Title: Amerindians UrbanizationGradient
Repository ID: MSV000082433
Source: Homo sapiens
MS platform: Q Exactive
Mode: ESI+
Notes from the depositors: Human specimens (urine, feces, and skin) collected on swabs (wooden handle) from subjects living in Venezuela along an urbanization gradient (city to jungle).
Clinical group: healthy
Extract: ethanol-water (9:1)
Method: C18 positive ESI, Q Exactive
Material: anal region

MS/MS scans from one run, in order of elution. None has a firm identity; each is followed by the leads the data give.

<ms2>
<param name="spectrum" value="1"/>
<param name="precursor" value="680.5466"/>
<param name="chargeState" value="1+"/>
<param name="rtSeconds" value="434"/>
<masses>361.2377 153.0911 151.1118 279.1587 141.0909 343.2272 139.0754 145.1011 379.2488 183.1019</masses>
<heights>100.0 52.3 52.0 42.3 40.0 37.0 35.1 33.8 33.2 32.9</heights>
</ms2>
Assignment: Tentative formulas, best first: C40H74NO7+ (100% of fragment height). The first would be C40H73NO7 as [M+H]+. Assuming C40H74NO7+: fragments: 361.2377 C22H33O4+, 153.0911 C9H13O2+.

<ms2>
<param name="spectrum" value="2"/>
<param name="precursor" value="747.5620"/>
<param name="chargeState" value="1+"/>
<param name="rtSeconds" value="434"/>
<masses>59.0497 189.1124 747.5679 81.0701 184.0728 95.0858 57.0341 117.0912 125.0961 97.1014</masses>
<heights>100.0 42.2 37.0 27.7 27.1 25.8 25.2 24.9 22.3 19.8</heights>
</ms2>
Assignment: Tentative formulas, best first: C41H79O11+ (100% of fragment height). The first would be C41H78O11 as [M+H]+. Assuming C41H79O11+: fragments: 189.1124 C9H17O4+, 81.0701 C6H9+, 59.0497 C3H7O+.

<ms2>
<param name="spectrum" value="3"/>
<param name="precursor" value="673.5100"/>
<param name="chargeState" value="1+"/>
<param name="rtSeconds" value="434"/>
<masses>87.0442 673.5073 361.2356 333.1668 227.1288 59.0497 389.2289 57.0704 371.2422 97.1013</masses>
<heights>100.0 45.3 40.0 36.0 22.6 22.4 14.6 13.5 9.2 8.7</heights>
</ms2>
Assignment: By mass alone: 97.1013 C7H13+, 87.0442 C4H7O2+, 59.0497 C3H7O+, 57.0704 C4H9+.

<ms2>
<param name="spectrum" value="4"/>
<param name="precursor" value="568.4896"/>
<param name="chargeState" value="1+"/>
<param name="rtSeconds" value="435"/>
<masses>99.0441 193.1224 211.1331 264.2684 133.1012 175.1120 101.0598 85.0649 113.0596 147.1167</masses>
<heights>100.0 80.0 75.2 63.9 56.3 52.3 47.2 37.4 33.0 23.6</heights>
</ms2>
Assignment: By mass alone: 147.1167 C11H15+, 85.0649 C5H9O+.

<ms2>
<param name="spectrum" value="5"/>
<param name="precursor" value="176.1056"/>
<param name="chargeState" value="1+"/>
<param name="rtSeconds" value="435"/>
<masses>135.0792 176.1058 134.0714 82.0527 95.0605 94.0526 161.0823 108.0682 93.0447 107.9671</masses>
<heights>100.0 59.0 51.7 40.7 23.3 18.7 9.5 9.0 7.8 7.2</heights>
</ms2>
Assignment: By mass alone: 134.0714 C7H8N3+.

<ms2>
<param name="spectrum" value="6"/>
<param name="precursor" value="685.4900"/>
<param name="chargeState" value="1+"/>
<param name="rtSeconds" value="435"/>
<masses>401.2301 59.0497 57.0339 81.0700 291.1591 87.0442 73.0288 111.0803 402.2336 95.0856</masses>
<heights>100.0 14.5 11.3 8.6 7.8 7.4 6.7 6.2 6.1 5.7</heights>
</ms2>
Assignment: By mass alone: 87.0442 C4H7O2+, 81.0700 C6H9+, 73.0288 C3H5O2+, 59.0497 C3H7O+, 57.0339 C3H5O+.

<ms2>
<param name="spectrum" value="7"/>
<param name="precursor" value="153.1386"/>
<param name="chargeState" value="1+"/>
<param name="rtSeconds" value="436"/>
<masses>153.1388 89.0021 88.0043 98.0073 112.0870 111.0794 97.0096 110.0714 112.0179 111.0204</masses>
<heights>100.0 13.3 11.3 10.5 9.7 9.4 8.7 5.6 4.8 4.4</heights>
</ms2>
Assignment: The ion is C9H17N2+. Another ion of the same compound would help confirm this.

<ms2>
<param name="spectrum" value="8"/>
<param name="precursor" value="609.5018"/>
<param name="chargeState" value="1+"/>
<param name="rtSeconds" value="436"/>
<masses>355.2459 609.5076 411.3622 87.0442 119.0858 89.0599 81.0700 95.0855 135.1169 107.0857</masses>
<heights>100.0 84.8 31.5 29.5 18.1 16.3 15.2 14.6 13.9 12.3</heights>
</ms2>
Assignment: By mass alone: 119.0858 C9H11+, 95.0855 C7H11+, 89.0599 C4H9O2+, 87.0442 C4H7O2+, 81.0700 C6H9+.

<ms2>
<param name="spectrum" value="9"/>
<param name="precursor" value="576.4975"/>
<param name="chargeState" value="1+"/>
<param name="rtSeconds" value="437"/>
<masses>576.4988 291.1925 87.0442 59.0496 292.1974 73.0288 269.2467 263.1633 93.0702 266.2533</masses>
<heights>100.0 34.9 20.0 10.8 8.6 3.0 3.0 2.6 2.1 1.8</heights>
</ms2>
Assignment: Probably Cer 34:1;O3, C34H67NO4, as [M+Na]+. Another ion of the same compound would help confirm this.

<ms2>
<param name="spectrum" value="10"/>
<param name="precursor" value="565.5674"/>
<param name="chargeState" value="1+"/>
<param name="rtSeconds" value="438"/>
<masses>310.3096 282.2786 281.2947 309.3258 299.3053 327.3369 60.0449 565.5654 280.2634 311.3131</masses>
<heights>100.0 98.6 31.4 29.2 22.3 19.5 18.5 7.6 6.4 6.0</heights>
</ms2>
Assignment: Main product ions: 310.3096 C20H40NO+, 282.2786 C18H36NO+, 281.2947 C18H37N2+. [M+H]+ of C36H72N2O2; probably N-[2-(hexadecanoylamino)ethyl]octadecanamide, CCCCCCCCCCCCCCCCCC(=O)NCCNC(=O)CCCCCCCCCCCCCCC or a near isomer. Likely class: Fatty Acyls.
Chance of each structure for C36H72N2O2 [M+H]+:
  N-[2-(hexadecanoylamino)ethyl]octadecanamide, CCCCCCCCCCCCCCCCCC(=O)NCCNC(=O)CCCCCCCCCCCCCCC (0.73)
  none of these (0.27)

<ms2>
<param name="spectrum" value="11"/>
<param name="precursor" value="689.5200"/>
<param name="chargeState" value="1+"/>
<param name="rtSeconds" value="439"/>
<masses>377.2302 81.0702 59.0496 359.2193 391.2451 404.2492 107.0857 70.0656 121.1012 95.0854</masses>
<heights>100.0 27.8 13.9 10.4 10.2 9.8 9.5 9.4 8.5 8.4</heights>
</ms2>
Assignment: By mass alone: 107.0857 C8H11+, 95.0854 C7H11+, 81.0702 C6H9+, 70.0656 C4H8N+, 59.0496 C3H7O+. Tentative formulas, best first: C39H69N4O6+ (91% of fragment height).

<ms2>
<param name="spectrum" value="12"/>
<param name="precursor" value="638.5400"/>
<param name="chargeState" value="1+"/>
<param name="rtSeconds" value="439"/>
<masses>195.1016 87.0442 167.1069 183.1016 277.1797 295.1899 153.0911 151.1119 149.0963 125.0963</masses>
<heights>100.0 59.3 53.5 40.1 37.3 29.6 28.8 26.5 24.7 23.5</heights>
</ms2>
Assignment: By mass alone: 149.0963 C10H13O+, 87.0442 C4H7O2+.

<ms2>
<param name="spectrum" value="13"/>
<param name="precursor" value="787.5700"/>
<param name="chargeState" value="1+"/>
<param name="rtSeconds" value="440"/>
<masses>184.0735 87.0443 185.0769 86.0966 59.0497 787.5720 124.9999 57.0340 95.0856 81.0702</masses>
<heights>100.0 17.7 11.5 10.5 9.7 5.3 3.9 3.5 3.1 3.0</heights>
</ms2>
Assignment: By mass alone: 87.0443 C4H7O2+, 86.0966 C5H12N+, 59.0497 C3H7O+.

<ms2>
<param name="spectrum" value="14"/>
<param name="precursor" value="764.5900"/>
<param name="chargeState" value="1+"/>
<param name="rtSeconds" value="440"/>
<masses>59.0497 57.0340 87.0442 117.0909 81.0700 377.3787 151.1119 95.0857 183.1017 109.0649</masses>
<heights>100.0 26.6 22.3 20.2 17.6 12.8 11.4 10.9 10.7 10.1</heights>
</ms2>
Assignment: By mass alone: 151.1119 C10H15O+, 87.0442 C4H7O2+, 81.0700 C6H9+, 59.0497 C3H7O+, 57.0340 C3H5O+.

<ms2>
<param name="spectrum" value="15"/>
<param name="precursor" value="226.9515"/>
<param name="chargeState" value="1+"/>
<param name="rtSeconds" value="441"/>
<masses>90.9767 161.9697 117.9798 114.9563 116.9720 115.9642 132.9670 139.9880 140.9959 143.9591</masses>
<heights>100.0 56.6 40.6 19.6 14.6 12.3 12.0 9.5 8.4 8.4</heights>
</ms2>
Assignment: Likely inorganic or metal-containing ion.

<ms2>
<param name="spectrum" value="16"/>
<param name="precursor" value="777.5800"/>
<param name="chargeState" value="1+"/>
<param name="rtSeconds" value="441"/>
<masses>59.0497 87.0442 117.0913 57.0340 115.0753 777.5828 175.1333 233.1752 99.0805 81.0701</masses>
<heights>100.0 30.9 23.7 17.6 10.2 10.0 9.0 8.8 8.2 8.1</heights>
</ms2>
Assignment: By mass alone: 117.0913 C6H13O2+, 87.0442 C4H7O2+, 81.0701 C6H9+, 59.0497 C3H7O+, 57.0340 C3H5O+.

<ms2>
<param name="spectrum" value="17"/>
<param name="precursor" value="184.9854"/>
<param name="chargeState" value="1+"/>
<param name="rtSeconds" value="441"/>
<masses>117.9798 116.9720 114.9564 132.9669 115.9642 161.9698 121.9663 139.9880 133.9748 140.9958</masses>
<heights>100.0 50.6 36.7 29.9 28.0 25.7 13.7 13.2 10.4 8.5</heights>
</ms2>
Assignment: Likely inorganic or metal-containing ion.

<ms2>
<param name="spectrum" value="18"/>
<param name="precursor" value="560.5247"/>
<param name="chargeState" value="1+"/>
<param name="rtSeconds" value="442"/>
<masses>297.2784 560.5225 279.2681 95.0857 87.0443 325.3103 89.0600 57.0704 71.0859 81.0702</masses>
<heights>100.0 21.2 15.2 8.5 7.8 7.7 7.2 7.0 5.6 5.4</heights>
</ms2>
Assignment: By mass alone: 95.0857 C7H11+, 89.0600 C4H9O2+, 87.0443 C4H7O2+, 71.0859 C5H11+, 57.0704 C4H9+. Tentative formulas, best first: C33H70NO5+ (87% of fragment height).

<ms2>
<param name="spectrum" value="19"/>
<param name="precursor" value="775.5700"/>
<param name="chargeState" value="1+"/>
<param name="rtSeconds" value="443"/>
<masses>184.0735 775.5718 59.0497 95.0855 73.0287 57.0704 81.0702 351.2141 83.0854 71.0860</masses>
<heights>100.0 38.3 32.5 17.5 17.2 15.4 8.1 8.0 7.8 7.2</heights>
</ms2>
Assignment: By mass alone: 95.0855 C7H11+, 81.0702 C6H9+, 73.0287 C3H5O2+, 59.0497 C3H7O+, 57.0704 C4H9+.

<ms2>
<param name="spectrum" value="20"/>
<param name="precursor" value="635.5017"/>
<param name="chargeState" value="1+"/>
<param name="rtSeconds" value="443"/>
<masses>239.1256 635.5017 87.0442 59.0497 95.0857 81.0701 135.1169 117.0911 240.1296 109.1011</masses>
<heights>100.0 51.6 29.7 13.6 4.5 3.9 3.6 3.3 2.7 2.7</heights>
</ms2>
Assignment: By mass alone: 87.0442 C4H7O2+, 59.0497 C3H7O+.

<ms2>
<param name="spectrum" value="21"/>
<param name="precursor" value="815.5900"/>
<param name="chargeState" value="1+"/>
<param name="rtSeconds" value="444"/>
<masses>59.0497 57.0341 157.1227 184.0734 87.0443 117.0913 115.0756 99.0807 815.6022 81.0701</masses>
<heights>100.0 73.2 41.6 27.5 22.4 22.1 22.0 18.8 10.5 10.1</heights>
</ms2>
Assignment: By mass alone: 157.1227 C9H17O2+, 117.0913 C6H13O2+, 87.0443 C4H7O2+, 59.0497 C3H7O+, 57.0341 C3H5O+.

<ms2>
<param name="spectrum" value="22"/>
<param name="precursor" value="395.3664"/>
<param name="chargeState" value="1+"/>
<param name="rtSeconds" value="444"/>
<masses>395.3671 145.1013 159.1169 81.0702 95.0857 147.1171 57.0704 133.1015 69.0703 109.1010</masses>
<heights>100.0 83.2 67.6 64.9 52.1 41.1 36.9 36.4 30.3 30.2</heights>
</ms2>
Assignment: Peaks explained: 159.1169 C12H15+, 145.1013 C11H13+, 81.0702 C6H9+. Ion C29H47+, likely [M+H-2H2O]+ of C29H50O2; structure open. Likely class: Steroids and steroid derivatives.

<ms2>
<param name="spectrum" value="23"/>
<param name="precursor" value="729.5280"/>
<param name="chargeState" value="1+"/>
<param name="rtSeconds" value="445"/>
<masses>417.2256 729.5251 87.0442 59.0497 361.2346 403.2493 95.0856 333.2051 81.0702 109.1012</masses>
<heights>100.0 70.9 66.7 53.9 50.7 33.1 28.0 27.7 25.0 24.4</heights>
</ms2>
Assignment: By mass alone: 109.1012 C8H13+, 95.0856 C7H11+, 87.0442 C4H7O2+, 81.0702 C6H9+, 59.0497 C3H7O+. Tentative formulas, best first: C44H73O8+ (93% of fragment height).

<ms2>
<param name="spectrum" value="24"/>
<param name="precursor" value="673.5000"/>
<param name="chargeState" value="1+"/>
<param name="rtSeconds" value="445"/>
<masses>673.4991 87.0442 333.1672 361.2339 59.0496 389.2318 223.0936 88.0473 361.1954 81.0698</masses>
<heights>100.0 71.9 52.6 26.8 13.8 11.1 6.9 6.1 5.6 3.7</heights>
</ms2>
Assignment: By mass alone: 87.0442 C4H7O2+, 81.0698 C6H9+, 59.0496 C3H7O+. Tentative formulas, best first: C39H70NaO7+ (87% of fragment height).

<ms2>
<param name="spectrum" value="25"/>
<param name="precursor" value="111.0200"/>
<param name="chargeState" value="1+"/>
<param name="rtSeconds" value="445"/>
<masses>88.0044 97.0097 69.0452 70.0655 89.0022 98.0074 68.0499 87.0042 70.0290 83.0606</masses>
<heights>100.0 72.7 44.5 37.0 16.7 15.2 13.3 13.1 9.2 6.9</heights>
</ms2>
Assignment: Unassigned.

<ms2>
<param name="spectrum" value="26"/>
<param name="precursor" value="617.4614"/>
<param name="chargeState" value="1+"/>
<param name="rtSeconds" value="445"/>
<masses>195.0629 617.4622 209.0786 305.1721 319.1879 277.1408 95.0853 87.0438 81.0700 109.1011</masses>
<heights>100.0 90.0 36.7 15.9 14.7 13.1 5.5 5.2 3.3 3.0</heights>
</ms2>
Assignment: By mass alone: 95.0853 C7H11+, 87.0438 C4H7O2+.

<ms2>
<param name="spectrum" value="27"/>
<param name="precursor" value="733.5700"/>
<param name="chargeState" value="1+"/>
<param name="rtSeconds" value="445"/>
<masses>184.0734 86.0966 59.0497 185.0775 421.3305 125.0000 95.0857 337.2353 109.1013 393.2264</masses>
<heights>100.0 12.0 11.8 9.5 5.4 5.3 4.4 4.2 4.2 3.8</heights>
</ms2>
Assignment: By mass alone: 86.0966 C5H12N+, 59.0497 C3H7O+.

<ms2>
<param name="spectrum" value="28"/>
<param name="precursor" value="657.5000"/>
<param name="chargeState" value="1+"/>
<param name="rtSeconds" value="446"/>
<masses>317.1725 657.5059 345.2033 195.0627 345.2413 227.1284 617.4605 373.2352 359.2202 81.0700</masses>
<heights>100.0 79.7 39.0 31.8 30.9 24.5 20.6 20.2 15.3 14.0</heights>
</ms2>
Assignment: By mass alone: 81.0700 C6H9+.

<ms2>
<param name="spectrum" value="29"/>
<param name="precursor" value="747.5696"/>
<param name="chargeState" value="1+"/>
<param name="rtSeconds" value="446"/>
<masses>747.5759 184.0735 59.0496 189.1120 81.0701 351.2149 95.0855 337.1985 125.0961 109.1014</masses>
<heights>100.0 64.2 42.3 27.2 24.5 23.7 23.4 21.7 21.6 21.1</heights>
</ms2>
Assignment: By mass alone: 109.1014 C8H13+, 95.0855 C7H11+, 81.0701 C6H9+, 59.0496 C3H7O+.

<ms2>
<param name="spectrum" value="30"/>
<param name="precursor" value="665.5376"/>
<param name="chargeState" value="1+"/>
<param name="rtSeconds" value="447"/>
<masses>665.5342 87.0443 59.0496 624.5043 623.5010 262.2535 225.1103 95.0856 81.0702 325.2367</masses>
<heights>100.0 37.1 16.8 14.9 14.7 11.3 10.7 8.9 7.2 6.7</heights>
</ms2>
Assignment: By mass alone: 95.0856 C7H11+, 87.0443 C4H7O2+, 81.0702 C6H9+, 59.0496 C3H7O+.
